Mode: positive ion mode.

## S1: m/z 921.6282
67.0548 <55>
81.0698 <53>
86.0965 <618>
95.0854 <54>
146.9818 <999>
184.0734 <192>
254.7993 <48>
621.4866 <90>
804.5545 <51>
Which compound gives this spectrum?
Low-mass fragments fit 95.0854 C7H11+, 86.0965 C5H12N+, 81.0698 C6H9+, 67.0548 C5H7+. Formula: undetermined. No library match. RT 8.2 min.
